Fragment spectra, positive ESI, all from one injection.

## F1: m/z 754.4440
{"msms": [[360.192, 100], [296.197, 27], [197.128, 27, "C10H17N2O2+"], [263.139, 20], [361.195, 18], [754.447, 16, "precursor"], [395.265, 12], [169.133, 11, "C9H17N2O+"], [297.200, 5], [367.271, 3], [264.142, 3], [459.260, 3], [492.318, 3], [396.269, 2], [198.132, 2], [195.113, 2], [362.198, 2], [126.054, 2]]}
Result: Ion C39H60N7O8+, likely [M+H]+ of C39H59N7O8; structure open. Retention 357 s.
Ranked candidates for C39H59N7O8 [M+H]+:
  CC(C)C(N)C(=O)N1CCCC1C(=O)NC(C(=O)NC(C(=O)N1CCCC1C(=O)N1CCCC1C(=O)NC(Cc1ccccc1)C(=O)O)C(C)C)C(C)C (in silico): 0.12
  none of these: 0.88

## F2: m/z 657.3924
{"msms": [[360.192, 100], [263.139, 29], [361.195, 20], [199.144, 11, "C10H19N2O2+"], [657.396, 6, "precursor"], [171.149, 6, "C9H19N2O+"], [459.260, 5, "C24H35N4O5+ (loss of C10H18N2O2)"], [264.142, 4], [197.129, 4], [298.213, 2], [126.054, 2], [362.198, 2], [395.265, 2]]}
Result: Likely CC(C)C(N)C(=O)NC(C(=O)NC(C(=O)N1CCCC1C(=O)N1CCCC1C(=O)NC(Cc1ccccc1)C(=O)O)C(C)C)C(C)C or a close isomer (C34H52N6O7, [M+H]+). Retention 346 s.
Ranked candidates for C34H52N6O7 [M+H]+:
  CC(C)C(N)C(=O)NC(C(=O)NC(C(=O)N1CCCC1C(=O)N1CCCC1C(=O)NC(Cc1ccccc1)C(=O)O)C(C)C)C(C)C: 0.72
  none of these: 0.28

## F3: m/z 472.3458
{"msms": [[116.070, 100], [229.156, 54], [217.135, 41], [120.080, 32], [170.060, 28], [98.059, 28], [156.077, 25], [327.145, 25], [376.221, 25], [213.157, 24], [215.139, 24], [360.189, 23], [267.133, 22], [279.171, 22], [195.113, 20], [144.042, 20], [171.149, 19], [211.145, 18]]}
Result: Small ions: 116.070 C5H10NO2+. Formula: undetermined. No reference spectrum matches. Retention 371 s.

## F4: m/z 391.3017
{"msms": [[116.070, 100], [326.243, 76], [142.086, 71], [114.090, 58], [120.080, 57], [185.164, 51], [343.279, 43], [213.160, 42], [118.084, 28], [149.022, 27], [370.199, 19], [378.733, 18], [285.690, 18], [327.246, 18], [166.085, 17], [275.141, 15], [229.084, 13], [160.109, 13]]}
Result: Small ions: 118.084 C5H12NO2+, 116.070 C5H10NO2+. Formula: undetermined. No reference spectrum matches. Retention 348 s.

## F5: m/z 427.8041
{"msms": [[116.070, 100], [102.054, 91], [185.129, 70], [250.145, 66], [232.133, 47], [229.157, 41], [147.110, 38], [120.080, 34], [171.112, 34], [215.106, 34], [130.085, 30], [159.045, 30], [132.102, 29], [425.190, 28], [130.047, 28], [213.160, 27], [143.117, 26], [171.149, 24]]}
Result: Small ions: 147.110 C6H15N2O2+, 116.070 C5H10NO2+, 102.054 C4H8NO2+. Formula: undetermined. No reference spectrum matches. Retention 369 s.

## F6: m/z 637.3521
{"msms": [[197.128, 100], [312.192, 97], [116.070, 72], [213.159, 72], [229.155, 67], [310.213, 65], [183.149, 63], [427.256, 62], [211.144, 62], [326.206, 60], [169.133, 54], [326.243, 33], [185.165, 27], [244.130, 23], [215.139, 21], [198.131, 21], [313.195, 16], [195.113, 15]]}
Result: Small ions: 116.070 C5H10NO2+. Formula: undetermined. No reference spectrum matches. Retention 355 s.

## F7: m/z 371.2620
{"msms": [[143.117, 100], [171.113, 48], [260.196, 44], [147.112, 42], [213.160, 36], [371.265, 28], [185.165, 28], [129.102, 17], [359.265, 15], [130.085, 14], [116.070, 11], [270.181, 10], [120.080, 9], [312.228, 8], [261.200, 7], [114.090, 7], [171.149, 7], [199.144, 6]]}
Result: Small ions: 116.070 C5H10NO2+. Formula candidates: C18H35N4O4+ (score 0.10, explains 89%). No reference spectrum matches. Retention 349 s.

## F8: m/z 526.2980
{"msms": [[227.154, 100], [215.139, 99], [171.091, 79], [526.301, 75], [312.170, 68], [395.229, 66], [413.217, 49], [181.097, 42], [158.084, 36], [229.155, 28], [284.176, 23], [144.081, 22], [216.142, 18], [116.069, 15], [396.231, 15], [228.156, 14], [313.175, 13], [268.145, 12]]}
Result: Small ions: 116.069 C5H10NO2+. Formula: undetermined. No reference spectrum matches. Retention 373 s.

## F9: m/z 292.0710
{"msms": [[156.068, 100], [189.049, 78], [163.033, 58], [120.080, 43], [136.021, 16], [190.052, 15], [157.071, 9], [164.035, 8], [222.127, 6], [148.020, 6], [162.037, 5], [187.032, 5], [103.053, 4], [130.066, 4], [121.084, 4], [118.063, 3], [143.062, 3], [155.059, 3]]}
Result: Formula candidates: C13H14N3O3S+ (score 0.11, explains 97%). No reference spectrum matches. Retention 375 s.

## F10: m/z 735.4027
{"msms": [[360.192, 100], [245.128, 74], [217.133, 54, "C13H17N2O+"], [213.160, 29], [136.075, 26, "C8H10NO+"], [523.255, 24, "C28H35N4O6+"], [116.070, 21, "C5H10NO2+"], [361.196, 21], [263.140, 20], [185.165, 19, "C10H21N2O+"], [261.124, 16], [229.156, 15], [735.405, 15, "precursor"], [326.210, 14, "C21H28NO2+"], [246.132, 13], [120.080, 13], [408.191, 11], [161.037, 10]]}
Result: Tentatively CC(C)CC(N)C(=O)NC(C(=O)NC(Cc1ccc(O)cc1)C(=O)N1CCCC1C(=O)NC(Cc1ccccc1)C(=O)N1CCCC1C(=O)O)C(C)C or a related isomer (C39H54N6O8, [M+H]+). Retention 353 s.
Ranked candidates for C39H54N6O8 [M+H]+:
  CC(C)CC(N)C(=O)NC(C(=O)NC(Cc1ccc(O)cc1)C(=O)N1CCCC1C(=O)NC(Cc1ccccc1)C(=O)N1CCCC1C(=O)O)C(C)C: 0.38
  CCC(C)C(NC(=O)C(N)C(C)C)C(=O)NC(Cc1ccc(O)cc1)C(=O)N1CCCC1C(=O)NC(Cc1ccccc1)C(=O)N1CCCC1C(=O)O (in silico): 0.03
  none of these: 0.59

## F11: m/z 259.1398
{"msms": [[123.054, 100, "C6H7N2O+ (loss of C9H12O)"], [217.096, 71, "C12H13N2O2+ (loss of C3H6)"], [259.143, 63, "precursor"], [216.089, 44], [107.048, 22, "C7H7O+ (loss of C8H12N2O)"], [215.119, 21], [215.081, 21, "C12H11N2O2+ (loss of C3H8)"], [218.099, 17], [134.956, 16], [165.101, 13, "C9H13N2O+ (loss of C6H6O)"], [131.049, 10, "C9H7O+ (loss of C6H12N2O)"], [124.060, 10], [134.059, 9, "C8H8NO+ (loss of C7H11NO)"], [146.061, 8], [187.086, 8, "C11H11N2O+ (loss of C4H8O)"], [95.059, 7, "C5H7N2+ (loss of C10H12O2)"], [155.060, 7, "C10H7N2+ (loss of C5H12O2)"], [142.077, 7]]}
Result: Tentatively lumizinone A, CC(C)Cc1ncc(Cc2ccc(O)cc2)[nH]c1=O (C15H18N2O2, [M+H]+). This scan alone may not settle the call. Retention 370 s.
Ranked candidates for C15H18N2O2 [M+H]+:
  lumizinone A, CC(C)Cc1ncc(Cc2ccc(O)cc2)[nH]c1=O: 0.60
  none of these: 0.40

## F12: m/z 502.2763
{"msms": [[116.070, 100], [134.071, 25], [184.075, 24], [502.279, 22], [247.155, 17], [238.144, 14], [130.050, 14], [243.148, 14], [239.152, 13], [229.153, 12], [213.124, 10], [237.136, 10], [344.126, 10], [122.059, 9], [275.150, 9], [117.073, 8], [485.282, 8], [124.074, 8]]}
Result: Small ions: 116.070 C5H10NO2+. Formula: undetermined. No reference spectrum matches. Retention 354 s.

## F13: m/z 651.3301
{"msms": [[229.155, 100, "C11H21N2O3+"], [326.207, 31], [440.250, 28], [212.103, 24], [230.159, 15], [211.144, 11], [183.150, 9, "C10H19N2O+"], [309.146, 8], [360.193, 7], [327.210, 7], [310.213, 7], [184.108, 6, "C8H14N3O2+"], [244.130, 6], [263.141, 6], [343.197, 6], [423.223, 5], [116.070, 5, "C5H10NO2+"], [217.132, 5, "C13H17N2O+"]]}
Result: Ion C30H47N6O10+, likely [M+H]+ of C30H46N6O10; structure open. This scan alone may not settle the call. Retention 363 s.

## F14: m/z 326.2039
{"msms": [[178.134, 100], [116.070, 68, "C5H10NO2+"], [229.154, 62, "C11H21N2O3+ (loss of C5H7NO)"], [151.123, 48, "C9H15N2+ (loss of C7H13NO4)"], [179.135, 22], [152.945, 21], [120.079, 20], [98.059, 19, "C5H8NO+"], [319.214, 18], [122.071, 17, "C6H8N3+"], [147.055, 15, "C8H7N2O+ (loss of C8H21NO3)"], [189.103, 15], [326.208, 14, "precursor"], [171.152, 13], [183.150, 12], [103.053, 11, "C8H7+"], [197.127, 10, "C10H17N2O2+ (loss of C6H11NO2)"], [117.072, 9]]}
Result: Tentative composition C16H28N3O4+. This scan alone may not settle the call. Retention 364 s.

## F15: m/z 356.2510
{"msms": [[154.158, 100, "C10H20N+"], [243.171, 56], [98.095, 37, "C6H12N+"], [211.180, 24, "C12H23N2O+ (loss of C6H11NO3)"], [197.164, 17, "C11H21N2O+ (loss of C7H13NO3)"], [116.070, 12, "C5H10NO2+"], [155.162, 12], [120.080, 11], [136.074, 10, "C8H10NO+"], [244.174, 8], [198.066, 7], [239.176, 7, "C13H23N2O2+ (loss of C5H11NO2)"], [356.254, 5, "precursor"], [171.149, 5, "C9H19N2O+ (loss of C9H15NO3)"], [112.111, 4, "C7H14N+"], [183.186, 4, "C11H23N2+ (loss of C7H11NO4)"], [120.056, 4], [341.125, 4]]}
Result: Tentative composition C18H34N3O4+. This scan alone may not settle the call. Retention 342 s.

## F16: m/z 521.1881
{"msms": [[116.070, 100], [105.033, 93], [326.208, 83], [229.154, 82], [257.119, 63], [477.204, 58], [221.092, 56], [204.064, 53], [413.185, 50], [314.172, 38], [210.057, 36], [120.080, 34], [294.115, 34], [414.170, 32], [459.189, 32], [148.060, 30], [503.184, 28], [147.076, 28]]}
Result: Small ions: 116.070 C5H10NO2+. Formula: undetermined. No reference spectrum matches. Retention 366 s.

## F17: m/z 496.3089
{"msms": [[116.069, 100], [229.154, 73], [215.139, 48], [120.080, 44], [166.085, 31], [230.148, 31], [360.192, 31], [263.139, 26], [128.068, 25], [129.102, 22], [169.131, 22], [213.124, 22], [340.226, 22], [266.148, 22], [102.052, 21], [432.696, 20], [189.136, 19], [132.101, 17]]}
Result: Small ions: 116.069 C5H10NO2+, 102.052 C4H8NO2+. Formula: undetermined. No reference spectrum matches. Retention 361 s.

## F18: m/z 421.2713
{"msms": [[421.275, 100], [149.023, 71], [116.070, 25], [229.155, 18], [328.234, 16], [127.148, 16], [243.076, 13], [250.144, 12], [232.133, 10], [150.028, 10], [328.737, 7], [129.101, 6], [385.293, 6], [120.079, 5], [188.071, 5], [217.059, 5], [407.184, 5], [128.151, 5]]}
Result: Small ions: 127.148 C9H19+, 116.070 C5H10NO2+. Formula: undetermined. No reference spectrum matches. Retention 368 s.

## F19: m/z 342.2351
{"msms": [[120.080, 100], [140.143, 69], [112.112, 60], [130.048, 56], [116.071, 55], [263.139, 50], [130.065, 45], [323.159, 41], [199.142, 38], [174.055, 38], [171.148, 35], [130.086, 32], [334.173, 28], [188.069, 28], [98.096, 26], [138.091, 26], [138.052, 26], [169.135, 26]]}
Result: Small ions: 140.143 C9H18N+, 116.071 C5H10NO2+, 112.112 C7H14N+, 98.096 C6H12N+. Formula candidates: C17H32N3O4+ (score 0.19, explains 77%). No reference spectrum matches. Retention 344 s.

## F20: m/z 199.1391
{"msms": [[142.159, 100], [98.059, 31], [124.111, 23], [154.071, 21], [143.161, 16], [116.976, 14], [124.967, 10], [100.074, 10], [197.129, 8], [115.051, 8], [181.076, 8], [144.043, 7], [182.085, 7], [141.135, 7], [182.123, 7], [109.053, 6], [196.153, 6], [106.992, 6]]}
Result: Formula: undetermined. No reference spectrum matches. Retention 372 s.

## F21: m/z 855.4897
{"msms": [[360.191, 100], [496.312, 30], [397.244, 29], [298.176, 21], [263.139, 20], [855.491, 20, "precursor"], [361.195, 19], [197.128, 8, "C10H17N2O2+"], [497.315, 7], [296.196, 6], [199.108, 6, "C9H15N2O3+"], [398.247, 5], [369.249, 5], [169.133, 4, "C9H17N2O+"], [468.317, 4], [459.259, 4], [478.302, 3], [299.179, 3]]}
Result: Tentatively CC(C)C(NC(=O)C(NC(=O)C1CCCN1C(=O)C(N)C(C)O)C(C)C)C(=O)NC(C(=O)N1CCCC1C(=O)N1CCCC1C(=O)NC(Cc1ccccc1)C(=O)O)C(C)C or a related isomer (C43H66N8O10, [M+H]+). Retention 356 s.
Ranked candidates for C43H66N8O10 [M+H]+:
  CC(C)C(NC(=O)C(NC(=O)C1CCCN1C(=O)C(N)C(C)O)C(C)C)C(=O)NC(C(=O)N1CCCC1C(=O)N1CCCC1C(=O)NC(Cc1ccccc1)C(=O)O)C(C)C: 0.62
  none of these: 0.38

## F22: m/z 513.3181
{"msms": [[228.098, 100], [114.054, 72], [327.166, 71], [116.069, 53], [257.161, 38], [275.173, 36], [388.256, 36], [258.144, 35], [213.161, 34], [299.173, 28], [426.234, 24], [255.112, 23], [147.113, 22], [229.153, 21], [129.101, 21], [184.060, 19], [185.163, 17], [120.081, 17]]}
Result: Small ions: 116.069 C5H10NO2+. Formula: undetermined. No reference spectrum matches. Retention 375 s.

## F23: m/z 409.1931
{"msms": [[170.060, 100, "C11H8NO+"], [157.064, 48, "C11H9O+"], [250.143, 37, "C14H20NO3+ (loss of C6H9NO4)"], [232.133, 30, "C14H18NO2+ (loss of C6H11NO5)"], [116.070, 22, "C5H10NO2+"], [215.106, 16, "C14H15O2+ (loss of C6H14N2O5)"], [171.063, 14], [409.196, 13, "precursor"], [120.080, 12], [159.043, 12, "C10H7O2+"], [233.135, 10], [155.084, 9, "C12H11+"], [129.070, 8, "C10H9+"], [251.148, 8], [137.107, 8, "C8H13N2+"], [229.155, 7], [158.067, 7], [169.133, 7, "C9H17N2O+"]]}
Result: Ion C20H29N2O7+, likely [M+H]+ of C20H28N2O7; structure open. This scan alone may not settle the call. Retention 360 s.

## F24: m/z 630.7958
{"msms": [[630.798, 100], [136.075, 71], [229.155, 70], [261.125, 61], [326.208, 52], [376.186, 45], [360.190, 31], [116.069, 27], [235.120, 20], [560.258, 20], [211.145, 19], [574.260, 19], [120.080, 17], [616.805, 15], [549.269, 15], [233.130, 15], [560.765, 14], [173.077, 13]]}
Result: Small ions: 116.069 C5H10NO2+. Formula: undetermined. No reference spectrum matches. Retention 370 s.

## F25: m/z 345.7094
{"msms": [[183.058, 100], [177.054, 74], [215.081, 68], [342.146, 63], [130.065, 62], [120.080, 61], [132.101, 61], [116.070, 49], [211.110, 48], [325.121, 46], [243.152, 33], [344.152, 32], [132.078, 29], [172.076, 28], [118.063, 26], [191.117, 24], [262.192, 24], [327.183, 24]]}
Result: Small ions: 116.070 C5H10NO2+. Formula: undetermined. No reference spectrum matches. Retention 359 s.

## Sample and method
Organism or sample type: Photorhabdus or Xenorhabdus
Acquired on: impact
Preparation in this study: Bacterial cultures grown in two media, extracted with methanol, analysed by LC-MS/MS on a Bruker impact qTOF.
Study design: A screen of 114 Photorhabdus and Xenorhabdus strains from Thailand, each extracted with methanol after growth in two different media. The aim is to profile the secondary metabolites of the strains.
Method: Bruker impact qTOF LC-MS/MS
Material: bacterial culture extract
Extract: methanol
Dataset: PhotoXeno Thai screen
